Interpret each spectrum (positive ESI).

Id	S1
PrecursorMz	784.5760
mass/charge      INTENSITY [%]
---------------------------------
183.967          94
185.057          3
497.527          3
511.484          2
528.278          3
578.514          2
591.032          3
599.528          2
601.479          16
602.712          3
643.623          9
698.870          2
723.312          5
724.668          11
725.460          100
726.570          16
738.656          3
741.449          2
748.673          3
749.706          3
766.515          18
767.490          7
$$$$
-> Ion formula probably C42H84NNaO8P+. This ion alone may not settle the call. It comes off at 87.3 min.

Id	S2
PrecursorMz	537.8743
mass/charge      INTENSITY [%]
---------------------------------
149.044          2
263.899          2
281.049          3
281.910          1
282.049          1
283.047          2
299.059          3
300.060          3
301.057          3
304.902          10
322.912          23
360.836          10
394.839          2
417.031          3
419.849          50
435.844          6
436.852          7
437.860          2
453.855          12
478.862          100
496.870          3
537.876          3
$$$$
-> Reads as inorganic or metal-containing ion. It comes off at 87.3 min.

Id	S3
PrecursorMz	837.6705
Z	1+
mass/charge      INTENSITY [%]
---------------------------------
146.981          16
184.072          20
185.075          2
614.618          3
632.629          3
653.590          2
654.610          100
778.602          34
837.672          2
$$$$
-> Likely the lipid SM 42:1;O2 (C47H95N2O6P, [M+Na]+). It comes off at 87.4 min.
Peak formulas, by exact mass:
837.672: C47H95N2NaO6P+ (precursor)
778.602: C44H86NNaO6P+ (C3H9N lost)
654.610: C42H81NNaO2+
146.981: C2H5NaO4P+

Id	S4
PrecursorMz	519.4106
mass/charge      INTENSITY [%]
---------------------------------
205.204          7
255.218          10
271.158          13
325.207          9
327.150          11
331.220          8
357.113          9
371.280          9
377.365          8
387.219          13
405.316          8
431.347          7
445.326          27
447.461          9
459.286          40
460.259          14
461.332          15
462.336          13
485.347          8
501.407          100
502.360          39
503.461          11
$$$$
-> Ion formula probably C31H55N2O4+. It comes off at 87.6 min.

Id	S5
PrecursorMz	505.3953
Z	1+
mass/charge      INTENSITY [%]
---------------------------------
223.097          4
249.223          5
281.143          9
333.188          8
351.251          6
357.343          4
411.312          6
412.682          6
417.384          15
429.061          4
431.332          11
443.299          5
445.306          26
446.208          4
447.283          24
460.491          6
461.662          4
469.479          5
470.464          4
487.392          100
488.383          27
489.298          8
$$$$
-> Ion formula probably C30H53N2O4+. It comes off at 87.6 min.

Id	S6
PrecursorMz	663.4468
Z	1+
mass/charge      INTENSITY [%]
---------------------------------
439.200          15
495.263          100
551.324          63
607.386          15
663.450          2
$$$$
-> [M+H]+ of C42H63O4P; probably Tris(2,4-di-tert-butylphenyl)phosphate, CC(C)(C)c1ccc(OP(=O)(Oc2ccc(C(C)(C)C)cc2C(C)(C)C)Oc2ccc(C(C)(C)C)cc2C(C)(C)C)c(C(C)(C)C)c1 or a near isomer. Class: Organic phosphoric acids and derivatives. It comes off at 87.7 min.
Ranked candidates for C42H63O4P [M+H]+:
Tris(2,4-di-tert-butylphenyl)phosphate, CC(C)(C)c1ccc(OP(=O)(Oc2ccc(C(C)(C)C)cc2C(C)(C)C)Oc2ccc(C(C)(C)C)cc2C(C)(C)C)c(C(C)(C)C)c1 (0.40)
tris(3,5-ditert-butylphenyl) phosphate, CC(C)(C)c1cc(OP(=O)(Oc2cc(C(C)(C)C)cc(C(C)(C)C)c2)Oc2cc(C(C)(C)C)cc(C(C)(C)C)c2)cc(C(C)(C)C)c1 (0.04)
not listed (0.56)
Peak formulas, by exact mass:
663.450: C42H64O4P+ (precursor)
607.386: C38H56O4P+ (C4H8 lost)
551.324: C34H48O4P+
495.263: C30H40O4P+
439.200: C26H32O4P+

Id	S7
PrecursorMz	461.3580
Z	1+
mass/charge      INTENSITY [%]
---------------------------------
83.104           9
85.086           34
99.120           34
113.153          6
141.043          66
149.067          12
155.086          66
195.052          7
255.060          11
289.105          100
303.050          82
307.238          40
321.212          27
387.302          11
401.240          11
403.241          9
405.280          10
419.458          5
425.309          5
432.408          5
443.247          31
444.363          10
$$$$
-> Ion formula probably C29H49O4+. A better scan would help confirm this. Much of the strong signal is not assigned to this ion. It comes off at 87.8 min.

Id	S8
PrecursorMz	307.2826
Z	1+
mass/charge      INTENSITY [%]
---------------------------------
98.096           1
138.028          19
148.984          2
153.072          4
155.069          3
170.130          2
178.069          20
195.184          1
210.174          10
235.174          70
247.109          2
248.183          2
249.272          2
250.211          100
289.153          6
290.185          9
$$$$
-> Composition C18H35N4+; not identified further. A better scan would help confirm this. Much of the strong signal is not assigned to this ion. It comes off at 87.8 min.

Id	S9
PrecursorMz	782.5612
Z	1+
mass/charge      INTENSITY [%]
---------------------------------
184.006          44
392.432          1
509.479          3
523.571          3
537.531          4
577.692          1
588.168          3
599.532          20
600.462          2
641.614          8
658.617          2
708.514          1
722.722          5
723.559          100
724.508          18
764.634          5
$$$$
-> Ion formula probably C44H81NO8P+. It comes off at 87.9 min.

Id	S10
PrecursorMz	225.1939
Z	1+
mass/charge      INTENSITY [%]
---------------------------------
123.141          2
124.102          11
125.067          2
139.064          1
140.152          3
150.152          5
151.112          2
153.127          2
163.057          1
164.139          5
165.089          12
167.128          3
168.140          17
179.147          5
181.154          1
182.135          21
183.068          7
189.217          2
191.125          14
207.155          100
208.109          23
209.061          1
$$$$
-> Composition C13H25N2O+; not identified further. A better scan would help confirm this. Much of the strong signal is not assigned to this ion. It comes off at 87.9 min.

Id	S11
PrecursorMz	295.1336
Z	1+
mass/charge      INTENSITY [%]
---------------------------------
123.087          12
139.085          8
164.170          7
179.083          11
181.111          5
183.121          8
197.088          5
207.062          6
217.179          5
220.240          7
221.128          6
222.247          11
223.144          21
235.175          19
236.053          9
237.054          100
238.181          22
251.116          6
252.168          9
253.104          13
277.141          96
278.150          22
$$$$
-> Reads as siloxane background ion. A better scan would help confirm this. It comes off at 88.0 min.

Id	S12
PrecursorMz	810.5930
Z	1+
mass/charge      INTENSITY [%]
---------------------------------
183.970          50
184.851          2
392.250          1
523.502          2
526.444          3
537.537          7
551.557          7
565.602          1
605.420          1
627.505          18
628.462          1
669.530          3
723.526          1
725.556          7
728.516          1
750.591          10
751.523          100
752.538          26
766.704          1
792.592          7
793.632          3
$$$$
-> Ion formula probably C46H85NO8P+. It comes off at 88.1 min.
Peak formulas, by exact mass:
751.523: C43H76O8P+ (C3H9N lost)
627.505: C37H72O5P+
537.537: C39H69+

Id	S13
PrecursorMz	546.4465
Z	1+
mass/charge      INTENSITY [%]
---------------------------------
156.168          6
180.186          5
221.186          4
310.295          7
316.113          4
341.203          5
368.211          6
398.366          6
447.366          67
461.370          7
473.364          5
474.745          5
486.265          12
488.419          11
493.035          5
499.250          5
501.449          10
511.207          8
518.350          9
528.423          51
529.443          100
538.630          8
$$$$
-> Ion formula probably C34H60NO4+. It comes off at 88.1 min.
Peak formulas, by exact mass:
529.443: C34H59NO3+•
501.449: C33H59NO2+•
488.419: C32H56O3+•
447.366: C28H49NO3+•

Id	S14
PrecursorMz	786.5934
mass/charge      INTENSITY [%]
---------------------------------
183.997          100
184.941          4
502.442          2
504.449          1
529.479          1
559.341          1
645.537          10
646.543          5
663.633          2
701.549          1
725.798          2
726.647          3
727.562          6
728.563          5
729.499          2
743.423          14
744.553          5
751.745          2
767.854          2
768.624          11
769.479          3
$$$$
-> Ion formula probably C44H85NO8P+. Much of the strong signal is not assigned to this ion. It comes off at 88.1 min.

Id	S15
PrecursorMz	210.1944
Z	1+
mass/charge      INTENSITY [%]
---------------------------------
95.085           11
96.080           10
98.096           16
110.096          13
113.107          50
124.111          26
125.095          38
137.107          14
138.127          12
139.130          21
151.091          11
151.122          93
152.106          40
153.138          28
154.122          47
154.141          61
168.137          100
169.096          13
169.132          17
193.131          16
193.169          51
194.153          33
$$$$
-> Composition C12H24N3+; not identified further. A better scan would help confirm this. It comes off at 88.2 min.

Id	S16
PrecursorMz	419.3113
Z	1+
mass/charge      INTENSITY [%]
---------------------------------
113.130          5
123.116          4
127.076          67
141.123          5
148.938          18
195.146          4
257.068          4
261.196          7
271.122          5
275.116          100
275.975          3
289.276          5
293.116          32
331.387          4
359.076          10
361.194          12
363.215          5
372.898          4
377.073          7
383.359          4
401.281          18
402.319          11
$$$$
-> Ion formula probably C26H43O4+. A better scan would help confirm this. Much of the strong signal is not assigned to this ion. It comes off at 88.2 min.

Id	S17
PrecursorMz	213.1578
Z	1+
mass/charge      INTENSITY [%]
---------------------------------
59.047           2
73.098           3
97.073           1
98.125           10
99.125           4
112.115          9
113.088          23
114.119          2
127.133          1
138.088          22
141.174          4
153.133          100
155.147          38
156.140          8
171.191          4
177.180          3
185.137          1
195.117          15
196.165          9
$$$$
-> Ion formula probably C11H21N2O2+. Much of the strong signal is not assigned to this ion. It comes off at 88.3 min.

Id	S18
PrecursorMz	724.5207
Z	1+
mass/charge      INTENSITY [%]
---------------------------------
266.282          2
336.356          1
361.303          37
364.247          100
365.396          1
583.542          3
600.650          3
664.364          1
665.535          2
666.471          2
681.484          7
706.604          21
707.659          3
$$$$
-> Composition C41H75NO7P+; not identified further. Class: Glycerophospholipids. A better scan would help confirm this. It comes off at 88.3 min.
Peak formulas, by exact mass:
364.247: C21H34NO4+

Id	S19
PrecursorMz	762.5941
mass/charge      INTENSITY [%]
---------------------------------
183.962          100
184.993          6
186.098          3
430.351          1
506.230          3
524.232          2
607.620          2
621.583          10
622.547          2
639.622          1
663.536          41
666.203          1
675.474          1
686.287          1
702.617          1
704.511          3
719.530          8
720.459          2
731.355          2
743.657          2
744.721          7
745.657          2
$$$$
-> Likely the lipid PE 37:0 (C42H84NO8P, [M+H]+). It comes off at 88.4 min.
Peak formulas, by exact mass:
183.962: C2H3NO7P+

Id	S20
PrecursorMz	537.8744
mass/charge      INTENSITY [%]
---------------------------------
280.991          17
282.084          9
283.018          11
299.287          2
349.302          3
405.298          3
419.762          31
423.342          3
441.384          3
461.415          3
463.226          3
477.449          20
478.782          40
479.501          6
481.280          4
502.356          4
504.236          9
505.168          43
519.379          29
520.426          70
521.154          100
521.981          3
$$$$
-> Reads as inorganic or metal-containing ion. A better scan would help confirm this. It comes off at 88.4 min.

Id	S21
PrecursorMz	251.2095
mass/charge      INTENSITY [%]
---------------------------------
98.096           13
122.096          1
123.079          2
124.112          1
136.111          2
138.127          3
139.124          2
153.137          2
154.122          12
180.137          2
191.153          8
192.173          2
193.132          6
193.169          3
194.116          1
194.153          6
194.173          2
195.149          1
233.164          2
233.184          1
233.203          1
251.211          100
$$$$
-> Losses from the precursor: C4H8 to 195.149. Candidate ion formulas, none certain: C15H27N2O+ (78% of fragment height). The first would be C15H26N2O as [M+H]+. If C15H27N2O+: peaks explained: 194.153 C12H20NO+, 193.169 C12H21N2+, 193.132 C11H17N2O+, 192.173 C13H22N+, 191.153 C12H19N2+, 180.137 C11H18NO+, 154.122 C9H16NO+, 153.137 C9H17N2+, 138.127 C9H16N+, 136.111 C9H14N+, 124.112 C8H14N+, 123.079 C8H11O+, 122.096 C8H12N+, 98.096 C6H12N+. It comes off at 88.4 min.

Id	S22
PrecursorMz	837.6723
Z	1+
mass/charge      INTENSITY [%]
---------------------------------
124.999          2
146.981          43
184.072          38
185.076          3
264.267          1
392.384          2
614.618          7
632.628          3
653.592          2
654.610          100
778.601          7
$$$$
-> Likely the lipid SM 42:1;O2 (C47H95N2O6P, [M+Na]+). It comes off at 88.4 min.
Peak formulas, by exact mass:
778.601: C44H86NNaO6P+ (C3H9N lost)
654.610: C42H81NNaO2+
146.981: C2H5NaO4P+

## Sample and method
Organism or sample type: Mus musculus
Material: lung
Method: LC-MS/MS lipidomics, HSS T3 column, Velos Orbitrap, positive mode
Strain: C57BL/6J
Data set: Lipidomics reveals dramatic lipid compositional changes in the maturing postnatal lung
Keywords: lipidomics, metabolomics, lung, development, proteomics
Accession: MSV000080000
